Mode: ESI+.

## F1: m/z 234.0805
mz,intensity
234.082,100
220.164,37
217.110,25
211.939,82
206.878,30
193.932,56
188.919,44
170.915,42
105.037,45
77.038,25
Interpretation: Losses from the precursor: C5H7NO3 to 105.037. Fragments with one fitting formula: 77.038 C6H5+. Retention 713 s.

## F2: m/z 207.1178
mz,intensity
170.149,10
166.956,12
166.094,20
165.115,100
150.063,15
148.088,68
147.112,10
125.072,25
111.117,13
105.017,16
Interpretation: Fragments with one fitting formula: 111.117 C8H15+. Retention 404 s.

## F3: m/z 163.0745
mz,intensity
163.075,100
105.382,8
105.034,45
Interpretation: Ion formula probably C10H11O2+. May be an in-source fragment. Confidence 0.72. Retention 395 s.
Annotated peaks: 105.034: C7H5O+ (C3H6O lost); 163.075: precursor

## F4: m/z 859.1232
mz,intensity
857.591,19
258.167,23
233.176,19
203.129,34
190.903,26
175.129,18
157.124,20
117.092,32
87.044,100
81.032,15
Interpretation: Fragments with one fitting formula: 87.044 C4H7O2+. Retention 562 s.

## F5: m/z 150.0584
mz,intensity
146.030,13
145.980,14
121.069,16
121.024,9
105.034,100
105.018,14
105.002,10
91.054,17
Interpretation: Ion formula probably C5H12NO2S+. A better scan would help confirm this. Retention 318 s.

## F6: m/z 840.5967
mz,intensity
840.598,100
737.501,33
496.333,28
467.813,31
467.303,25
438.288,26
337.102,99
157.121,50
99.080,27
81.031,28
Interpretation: No annotation. Retention 588 s.

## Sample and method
Mass spectrometer: maXis
Preparation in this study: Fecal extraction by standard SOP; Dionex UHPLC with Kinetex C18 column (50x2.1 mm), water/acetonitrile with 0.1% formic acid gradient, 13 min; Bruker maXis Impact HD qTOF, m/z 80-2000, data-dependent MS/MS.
Run type: pooled QC
Dataset: Danone fermentation study
